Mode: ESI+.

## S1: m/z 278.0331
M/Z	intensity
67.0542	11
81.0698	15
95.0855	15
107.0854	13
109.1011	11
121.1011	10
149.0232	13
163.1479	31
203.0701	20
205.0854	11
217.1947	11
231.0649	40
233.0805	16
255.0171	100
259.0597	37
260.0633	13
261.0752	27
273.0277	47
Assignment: Low-mass fragments fit 95.0855 C7H11+, 81.0698 C6H9+, 67.0542 C5H7+. No confident formula. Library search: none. RT = 108 s

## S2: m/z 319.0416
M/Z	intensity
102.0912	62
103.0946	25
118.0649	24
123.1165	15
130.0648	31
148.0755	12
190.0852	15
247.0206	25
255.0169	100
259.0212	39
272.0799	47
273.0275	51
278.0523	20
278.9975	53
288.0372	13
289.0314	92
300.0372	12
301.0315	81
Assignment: Ion formula probably C13H12NaO8+. A better scan would help confirm this. Some main peaks are unassigned, so the spectrum may be mixed. RT = 109 s

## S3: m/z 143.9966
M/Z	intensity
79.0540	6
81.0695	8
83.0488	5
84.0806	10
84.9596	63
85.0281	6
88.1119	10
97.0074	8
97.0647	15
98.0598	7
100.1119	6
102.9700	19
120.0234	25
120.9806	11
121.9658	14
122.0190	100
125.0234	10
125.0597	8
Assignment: No confident formula. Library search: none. RT = 110 s

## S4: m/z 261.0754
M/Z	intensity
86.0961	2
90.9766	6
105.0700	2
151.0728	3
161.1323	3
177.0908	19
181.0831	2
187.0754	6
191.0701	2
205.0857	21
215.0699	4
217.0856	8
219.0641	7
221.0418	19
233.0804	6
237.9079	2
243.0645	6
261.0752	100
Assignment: Composition C14H13O5+; not identified further. A better scan would help confirm this. Estimated probability 0.95. RT = 112 s.
Fragment ions: 261.0752: C14H13O5+ precursor; 243.0645: C14H11O4+ (H2O lost); 233.0804: C13H13O4+ (CO lost); 219.0641: C12H11O4+ (C2H2O lost); 217.0856: C13H13O3+ (CO2 lost); 215.0699: C13H11O3+ (CH2O2 lost); 205.0857: C12H13O3+ (C2O2 lost); 191.0701: C11H11O3+ (C3H2O2 lost); 187.0754: C12H11O2+ (C2H2O3 lost); 177.0908: C11H13O2+ (C3O3 lost); 105.0700: C8H9+

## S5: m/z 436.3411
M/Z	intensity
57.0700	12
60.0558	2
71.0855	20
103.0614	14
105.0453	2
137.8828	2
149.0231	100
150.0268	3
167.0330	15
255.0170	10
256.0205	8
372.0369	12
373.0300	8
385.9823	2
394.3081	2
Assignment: [M+NH4]+ of C26H42O4; a weak lead is Diisononyl phthalate, CC(C)CCCCCCOC(=O)c1ccccc1C(=O)OCCCCCCC(C)C or something close to it. A better scan would help confirm this. Estimated probability 0.56. RT = 112 s.
Possible structures for C26H42O4 [M+NH4]+ (probability): Diisononyl phthalate, CC(C)CCCCCCOC(=O)c1ccccc1C(=O)OCCCCCCC(C)C: 41%; bis(3,5,5-trimethylhexyl) benzene-1,3-dicarboxylate, CC(CCOC(=O)c1cccc(C(=O)OCCC(C)CC(C)(C)C)c1)CC(C)(C)C: 5%; bis(7-methyloctyl) benzene-1,4-dicarboxylate, CC(C)CCCCCCOC(=O)c1ccc(C(=O)OCCCCCCC(C)C)cc1: 4%; bis(2-ethylheptyl) benzene-1,4-dicarboxylate, CCCCCC(CC)COC(=O)c1ccc(C(=O)OCC(CC)CCCCC)cc1: 4%; Dinonyl phthalate, CCCCCCCCCOC(=O)c1ccccc1C(=O)OCCCCCCCCC: 4%; not listed: 42%
Fragment ions: 167.0330: C8H7O4+; 149.0231: C8H5O3+; 71.0855: C5H11+; 57.0700: C4H9+

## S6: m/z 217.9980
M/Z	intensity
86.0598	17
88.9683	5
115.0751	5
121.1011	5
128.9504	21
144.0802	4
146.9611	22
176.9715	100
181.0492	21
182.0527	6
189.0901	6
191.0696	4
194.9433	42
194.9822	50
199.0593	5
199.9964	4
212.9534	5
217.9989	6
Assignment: Likely iron adduct ion: FeC5H10N2O4+. Estimated probability 0.85. RT = 113 s

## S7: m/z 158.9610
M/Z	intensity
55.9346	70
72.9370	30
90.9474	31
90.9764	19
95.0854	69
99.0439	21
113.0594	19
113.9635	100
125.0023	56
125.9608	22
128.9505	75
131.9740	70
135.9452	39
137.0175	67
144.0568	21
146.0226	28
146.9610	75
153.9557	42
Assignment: Likely inorganic or metal-containing ion. Estimated probability 0.80. RT = 113 s

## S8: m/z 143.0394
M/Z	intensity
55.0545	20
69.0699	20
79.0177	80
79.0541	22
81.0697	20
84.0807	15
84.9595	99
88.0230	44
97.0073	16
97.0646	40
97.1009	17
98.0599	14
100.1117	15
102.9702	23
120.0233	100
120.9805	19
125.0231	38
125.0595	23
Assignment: Low-mass fragments fit 98.0599 C5H8NO+, 97.0646 C6H9O+, 81.0697 C6H9+, 79.0541 C6H7+, 69.0699 C5H9+. No confident formula. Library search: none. RT = 113 s

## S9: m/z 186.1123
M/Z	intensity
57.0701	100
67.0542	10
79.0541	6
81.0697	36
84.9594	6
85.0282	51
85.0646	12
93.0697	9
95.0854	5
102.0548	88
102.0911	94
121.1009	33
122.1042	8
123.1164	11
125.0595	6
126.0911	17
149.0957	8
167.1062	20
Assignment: Ion C9H16NO3+, likely [M+H]+ of C9H15NO3; structure open. Estimated probability 0.83. RT = 113 s.
Possible structures for C9H15NO3 [M+H]+ (probability): CC(=O)CC(=O)NC(=O)CC(C)C (in silico): 7%; 2-methyl-N-(3-oxobutanoyl)butanamide, CCC(C)C(=O)NC(=O)CC(C)=O: 6%; N-(3-oxobutanoyl)pentanamide, CCCCC(=O)NC(=O)CC(C)=O: 4%; not listed: 83%
Fragment ions: 126.0911: C7H12NO+ (C2H4O2 lost); 125.0595: C7H9O2+ (C2H7NO lost); 102.0911: C5H12NO+ (C4H4O2 lost); 102.0548: C4H8NO2+ (C5H8O lost); 95.0854: C7H11+ (C2H5NO3 lost); 93.0697: C7H9+ (C2H7NO3 lost); 85.0646: C5H9O+; 85.0282: C4H5O2+; 81.0697: C6H9+; 79.0541: C6H7+; 67.0542: C5H7+; 57.0701: C4H9+

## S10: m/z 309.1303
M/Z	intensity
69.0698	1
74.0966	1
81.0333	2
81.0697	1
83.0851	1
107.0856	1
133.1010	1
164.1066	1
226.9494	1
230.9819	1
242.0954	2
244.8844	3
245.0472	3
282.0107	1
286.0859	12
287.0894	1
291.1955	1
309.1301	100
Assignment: Composition C14H22NaO6+; not identified further. A better scan would help confirm this. RT = 114 s

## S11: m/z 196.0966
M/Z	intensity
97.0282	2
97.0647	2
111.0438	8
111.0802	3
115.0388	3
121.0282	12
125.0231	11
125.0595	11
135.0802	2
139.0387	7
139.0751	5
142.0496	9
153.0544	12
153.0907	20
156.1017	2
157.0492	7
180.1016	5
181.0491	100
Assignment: Ion formula probably C10H14NO3+. Some main peaks are unassigned, so the spectrum may be mixed. RT = 114 s

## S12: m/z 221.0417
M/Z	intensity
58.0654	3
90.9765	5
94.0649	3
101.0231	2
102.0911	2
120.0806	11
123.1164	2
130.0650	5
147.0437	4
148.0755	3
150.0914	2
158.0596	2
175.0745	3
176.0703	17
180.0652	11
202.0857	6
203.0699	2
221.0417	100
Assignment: Low-mass fragments fit 101.0231 C4H5O3+, 58.0654 C3H8N+. No confident formula. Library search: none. RT = 116 s

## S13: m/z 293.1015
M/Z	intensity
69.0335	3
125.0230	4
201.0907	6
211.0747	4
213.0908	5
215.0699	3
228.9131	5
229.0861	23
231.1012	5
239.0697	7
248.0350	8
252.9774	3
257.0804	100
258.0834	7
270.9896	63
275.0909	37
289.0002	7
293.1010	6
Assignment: [M+H]+ of C15H16O6, probably Altenuene, COc1cc(O)c2c(c1)C1=CC(O)C(O)CC1(C)OC2=O. Estimated probability 0.89. RT = 117 s.
Possible structures for C15H16O6 [M+H]+ (probability): Altenuene, COc1cc(O)c2c(c1)C1=CC(O)C(O)CC1(C)OC2=O: 89%; not listed: 11%
Fragment ions: 293.1010: C15H17O6+ precursor; 275.0909: C15H15O5+ (H2O lost); 257.0804: C15H13O4+ (2 H2O lost); 239.0697: C15H11O3+ (3 H2O lost); 231.1012: C14H15O3+ (CH2O3 lost); 229.0861: C14H13O3+ (CH2O2 + H2O lost); 213.0908: C14H13O2+ (CH4O4 lost); 211.0747: C14H11O2+ (CH6O4 lost); 201.0907: C13H13O2+ (C2H4O4 lost); 125.0230: C6H5O3+

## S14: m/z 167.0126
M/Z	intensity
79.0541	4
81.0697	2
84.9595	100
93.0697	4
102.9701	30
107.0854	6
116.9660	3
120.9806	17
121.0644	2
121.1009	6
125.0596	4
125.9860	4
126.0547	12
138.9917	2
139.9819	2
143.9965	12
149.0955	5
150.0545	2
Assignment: Likely inorganic or metal-containing ion. Estimated probability 0.80. RT = 117 s

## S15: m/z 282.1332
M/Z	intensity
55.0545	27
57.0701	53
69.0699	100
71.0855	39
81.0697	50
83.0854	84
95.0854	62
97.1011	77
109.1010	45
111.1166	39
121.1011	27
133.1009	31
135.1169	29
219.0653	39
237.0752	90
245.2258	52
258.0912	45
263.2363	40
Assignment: Ion C14H20NO5+, likely [M+NH4]+ of C14H16O5; structure open. Estimated probability 0.81. RT = 119 s.
Possible structures for C14H16O5 [M+NH4]+ (probability): ethyl 4,6-dimethoxy-3-methyl-1-benzofuran-2-carboxylate, CCOC(=O)c1oc2cc(OC)cc(OC)c2c1C: 12%; CCOC(=O)c1c(C)oc2cc(OCC)c(O)cc12: 8%; ethyl 5,6-dimethoxy-2-methyl-1-benzofuran-3-carboxylate, CCOC(=O)c1c(C)oc2cc(OC)c(OC)cc12: 8%; not listed: 72%
Fragment ions: 237.0752: C12H13O5+ (C2H7N lost); 219.0653: C12H11O4+ (C2H9NO lost); 135.1169: C10H15+; 133.1009: C10H13+; 121.1011: C9H13+; 111.1166: C8H15+; 109.1010: C8H13+; 97.1011: C7H13+; 95.0854: C7H11+; 83.0854: C6H11+; 81.0697: C6H9+; 71.0855: C5H11+; 69.0699: C5H9+; 57.0701: C4H9+; 55.0545: C4H7+

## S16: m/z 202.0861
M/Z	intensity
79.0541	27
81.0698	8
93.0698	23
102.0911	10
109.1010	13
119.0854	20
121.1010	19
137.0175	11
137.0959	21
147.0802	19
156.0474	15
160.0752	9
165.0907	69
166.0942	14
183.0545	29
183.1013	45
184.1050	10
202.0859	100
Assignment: Ion formula probably C12H12NO2+. A better scan would help confirm this. RT = 119 s

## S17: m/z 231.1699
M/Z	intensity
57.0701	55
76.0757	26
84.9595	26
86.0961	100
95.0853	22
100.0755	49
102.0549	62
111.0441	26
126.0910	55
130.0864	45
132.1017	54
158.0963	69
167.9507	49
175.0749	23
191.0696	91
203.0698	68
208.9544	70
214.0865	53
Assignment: Ion C11H23N2O3+, likely [M+H]+ of C11H22N2O3; structure open. RT = 120 s

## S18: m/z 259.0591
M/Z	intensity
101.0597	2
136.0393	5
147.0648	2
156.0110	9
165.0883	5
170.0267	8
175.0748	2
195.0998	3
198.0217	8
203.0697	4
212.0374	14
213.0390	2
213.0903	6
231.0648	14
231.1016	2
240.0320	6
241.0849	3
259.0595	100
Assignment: Composition C14H11O5+; not identified further. A better scan would help confirm this. RT = 121 s

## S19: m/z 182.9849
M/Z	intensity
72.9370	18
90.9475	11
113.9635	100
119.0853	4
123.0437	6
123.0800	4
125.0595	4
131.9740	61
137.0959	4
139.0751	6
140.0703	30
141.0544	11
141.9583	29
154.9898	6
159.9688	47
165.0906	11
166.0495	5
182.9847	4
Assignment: Likely iron adduct ion: FeC5H7N2O2+. A better scan would help confirm this. Estimated probability 0.92. RT = 122 s

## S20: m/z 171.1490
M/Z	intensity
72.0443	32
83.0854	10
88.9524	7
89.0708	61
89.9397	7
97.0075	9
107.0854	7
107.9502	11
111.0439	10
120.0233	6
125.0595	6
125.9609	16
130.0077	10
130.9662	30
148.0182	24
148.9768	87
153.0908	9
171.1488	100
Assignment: Ion formula probably C9H19N2O+. RT = 122 s

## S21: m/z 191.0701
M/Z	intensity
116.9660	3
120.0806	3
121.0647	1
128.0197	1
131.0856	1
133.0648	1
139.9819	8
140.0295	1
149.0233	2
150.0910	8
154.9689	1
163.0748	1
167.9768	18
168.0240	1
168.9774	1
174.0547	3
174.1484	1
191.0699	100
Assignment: No confident formula. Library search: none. RT = 123 s

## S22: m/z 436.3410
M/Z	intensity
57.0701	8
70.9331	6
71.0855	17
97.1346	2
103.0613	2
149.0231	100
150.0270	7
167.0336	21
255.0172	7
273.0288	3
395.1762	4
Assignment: Ion C26H46NO4+, likely [M+NH4]+ of C26H42O4; structure open. Estimated probability 0.91. RT = 124 s.
Possible structures for C26H42O4 [M+NH4]+ (probability): Dinonyl phthalate, CCCCCCCCCOC(=O)c1ccccc1C(=O)OCCCCCCCCC: 11%; Octyl decyl phthalate, CCCCCCCCCCOC(=O)c1ccccc1C(=O)OCCCCCCCC: 5%; 1-O-heptyl 2-O-undecyl benzene-1,2-dicarboxylate, CCCCCCCCCCCOC(=O)c1ccccc1C(=O)OCCCCCCC: 4%; bis(2-ethylheptyl) benzene-1,2-dicarboxylate, CCCCCC(CC)COC(=O)c1ccccc1C(=O)OCC(CC)CCCCC: 3%; not listed: 77%
Fragment ions: 167.0336: C8H7O4+; 149.0231: C8H5O3+; 71.0855: C5H11+; 57.0701: C4H9+

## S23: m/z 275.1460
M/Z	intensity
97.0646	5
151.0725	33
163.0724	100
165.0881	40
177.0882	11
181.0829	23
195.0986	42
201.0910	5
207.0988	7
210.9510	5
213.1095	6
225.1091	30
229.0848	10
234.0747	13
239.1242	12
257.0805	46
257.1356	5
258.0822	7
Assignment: Ion formula probably C9H19N6O4+. Estimated probability 0.61. RT = 124 s.
Possible structures for C9H18N6O4 [M+H]+ (probability): COCN(CO)c1nc(N)nc(N(CO)COC)n1 (in silico): 9%; COCN(COC)c1nc(N)nc(N(CO)CO)n1: 7%; COCNc1nc(NCOC)nc(N(CO)CO)n1: 4%; not listed: 80%
Fragment ions: 257.1356: C9H17N6O3+ (H2O lost); 239.1242: C9H15N6O2+ (2 H2O lost); 225.1091: C8H13N6O2+ (CH6O2 lost); 213.1095: C7H13N6O2+ (C2H6O2 lost); 207.0988: C8H11N6O+ (CH8O3 lost); 195.0986: C7H11N6O+ (C2H8O3 lost); 181.0829: C6H9N6O+ (C3H10O3 lost); 177.0882: C7H9N6+ (C2H10O4 lost); 165.0881: C6H9N6+; 163.0724: C6H7N6+

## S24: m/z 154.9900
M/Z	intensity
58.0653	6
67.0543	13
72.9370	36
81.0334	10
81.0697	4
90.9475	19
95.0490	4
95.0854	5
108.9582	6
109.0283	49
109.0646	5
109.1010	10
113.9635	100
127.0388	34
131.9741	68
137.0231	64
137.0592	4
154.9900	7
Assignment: Likely iron adduct ion: FeC4H7N2O+. Estimated probability 0.93. RT = 124 s

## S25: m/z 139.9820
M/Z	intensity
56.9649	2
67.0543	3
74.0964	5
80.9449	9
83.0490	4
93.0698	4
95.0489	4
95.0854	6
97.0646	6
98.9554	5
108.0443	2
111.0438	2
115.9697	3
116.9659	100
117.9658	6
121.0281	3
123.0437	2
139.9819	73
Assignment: No confident formula. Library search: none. RT = 125 s

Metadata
Sample origin: Alternaria
Mass spectrometer: Q Exactive
Study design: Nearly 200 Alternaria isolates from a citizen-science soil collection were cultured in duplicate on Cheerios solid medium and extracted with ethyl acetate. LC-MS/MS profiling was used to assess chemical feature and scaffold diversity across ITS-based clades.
Time: 3 weeks
Method: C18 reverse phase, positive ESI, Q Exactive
Extract: ethyl acetate
Material: fungal culture extract
Title: Chemical and Genetic Fungal Diversity
MassIVE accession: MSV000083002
